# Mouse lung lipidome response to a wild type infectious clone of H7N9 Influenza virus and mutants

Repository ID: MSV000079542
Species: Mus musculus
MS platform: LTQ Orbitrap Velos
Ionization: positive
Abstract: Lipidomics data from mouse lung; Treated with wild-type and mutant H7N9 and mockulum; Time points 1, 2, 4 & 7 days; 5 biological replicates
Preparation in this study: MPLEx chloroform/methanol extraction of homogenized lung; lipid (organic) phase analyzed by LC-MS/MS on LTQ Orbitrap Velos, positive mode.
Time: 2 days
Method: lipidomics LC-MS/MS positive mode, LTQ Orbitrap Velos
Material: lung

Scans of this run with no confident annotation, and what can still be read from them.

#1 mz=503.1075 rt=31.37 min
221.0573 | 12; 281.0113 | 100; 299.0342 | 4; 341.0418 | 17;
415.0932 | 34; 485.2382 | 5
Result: Likely siloxane background ion. A better scan would help confirm this. Estimated probability 0.93.

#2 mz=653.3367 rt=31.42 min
117.0102 | 51; 189.0312 | 20 = C7H10O4P+; 245.0939 | 39 = C11H18O4P+; 323.1773 | 23 = C18H28O3P+;
353.1880 | 63 = C19H30O4P+; 383.1985 | 34 = C20H32O5P+; 391.1074 | 56 = C16H25O7P2+; 417.1596 | 23 = C19H31O6P2+;
447.1701 | 100 = C20H33O7P2+; 653.3369 | 43 = C34H55O8P2+ (precursor)
Result: Best ion formula, uncertain: C34H55O8P2+. Estimated probability 0.57.

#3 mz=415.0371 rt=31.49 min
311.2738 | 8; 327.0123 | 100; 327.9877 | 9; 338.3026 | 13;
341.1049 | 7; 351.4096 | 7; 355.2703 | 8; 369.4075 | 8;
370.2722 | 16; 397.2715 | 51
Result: Likely inorganic or metal-containing ion. A better scan would help confirm this. Estimated probability 0.78.

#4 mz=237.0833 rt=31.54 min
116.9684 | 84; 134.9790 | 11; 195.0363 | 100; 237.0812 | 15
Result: Reads as calcium adduct ion (CaC8H21O3S+). Estimated probability 0.93.

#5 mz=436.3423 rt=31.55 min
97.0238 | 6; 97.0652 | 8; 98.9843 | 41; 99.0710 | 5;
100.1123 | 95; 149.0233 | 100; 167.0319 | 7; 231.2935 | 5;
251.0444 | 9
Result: By mass alone: 100.1123 C6H14N+, 97.0652 C6H9O+.

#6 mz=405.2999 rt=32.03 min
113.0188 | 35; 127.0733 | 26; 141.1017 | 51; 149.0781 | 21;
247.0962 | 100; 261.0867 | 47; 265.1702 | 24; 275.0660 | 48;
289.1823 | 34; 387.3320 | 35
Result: Best ion formula, uncertain: C25H41O4+. A better scan would help confirm this. Much of the strong signal is not assigned to this ion.

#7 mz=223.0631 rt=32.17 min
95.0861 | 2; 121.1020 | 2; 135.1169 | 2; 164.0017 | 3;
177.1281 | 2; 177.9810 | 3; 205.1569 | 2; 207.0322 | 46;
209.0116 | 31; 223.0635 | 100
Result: Likely siloxane background ion. Estimated probability 0.95.

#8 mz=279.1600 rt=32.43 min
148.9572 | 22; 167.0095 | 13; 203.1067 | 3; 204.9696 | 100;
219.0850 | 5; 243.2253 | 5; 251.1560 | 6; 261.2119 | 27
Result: Composition C16H23O4+; not identified further. A better scan would help confirm this. Much of the strong signal is not assigned to this ion.

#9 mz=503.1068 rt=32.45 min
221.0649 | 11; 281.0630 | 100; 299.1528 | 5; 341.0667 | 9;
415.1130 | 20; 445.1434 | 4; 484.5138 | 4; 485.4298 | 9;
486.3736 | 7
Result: Likely siloxane background ion. A better scan would help confirm this. Estimated probability 0.93.

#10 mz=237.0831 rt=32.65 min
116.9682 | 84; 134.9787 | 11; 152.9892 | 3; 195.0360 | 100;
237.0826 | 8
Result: Reads as calcium adduct ion (CaC8H21O3S+). Estimated probability 0.93.

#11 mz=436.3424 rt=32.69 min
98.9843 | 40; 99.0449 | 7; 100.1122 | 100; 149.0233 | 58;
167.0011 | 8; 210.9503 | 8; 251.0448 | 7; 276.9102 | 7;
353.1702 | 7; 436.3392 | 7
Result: By mass alone: 100.1122 C6H14N+, 99.0449 C5H7O2+.

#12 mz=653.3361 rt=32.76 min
117.0102 | 48; 189.0312 | 20 = C7H10O4P+; 245.0938 | 41 = C11H18O4P+; 323.1772 | 21 = C18H28O3P+;
353.1879 | 64 = C19H30O4P+; 383.1984 | 33 = C20H32O5P+; 391.1073 | 56 = C16H25O7P2+; 417.1591 | 22 = C19H31O6P2+;
447.1699 | 100 = C20H33O7P2+; 653.3366 | 46 = C34H55O8P2+ (precursor)
Result: Best ion formula, uncertain: C34H55O8P2+. Estimated probability 0.57.

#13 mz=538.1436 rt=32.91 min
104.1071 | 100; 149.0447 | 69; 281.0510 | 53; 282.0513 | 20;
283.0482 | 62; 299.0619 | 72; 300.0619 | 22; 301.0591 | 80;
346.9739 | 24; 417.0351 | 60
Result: By mass alone: 149.0447 C5H9O5+, 104.1071 C5H14NO+. Commonly read as 104.1071 (choline), though other structures fit.

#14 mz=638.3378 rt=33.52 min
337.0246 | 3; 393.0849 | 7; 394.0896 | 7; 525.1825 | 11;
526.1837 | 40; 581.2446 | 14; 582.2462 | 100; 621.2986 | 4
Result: Best ion formula, uncertain: C33H54NO7P2+. This ion alone may not settle the call. Much of the strong signal is not assigned to this ion.

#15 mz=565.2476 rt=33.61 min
215.1431 | 38 = C15H19O+; 223.0520 | 79 = C11H12O3P+; 271.2060 | 46 = C19H27O+; 279.1147 | 68 = C15H20O3P+;
335.1774 | 23 = C19H28O3P+; 377.0920 | 22 = C15H23O7P2+; 397.0602 | 15 = C17H19O7P2+; 453.1230 | 65 = C21H27O7P2+;
509.1851 | 100 = C25H35O7P2+ (loss of C4H8); 565.2484 | 64 = C29H43O7P2+ (precursor)
Result: Best ion formula, uncertain: C29H43O7P2+. Estimated probability 0.58.
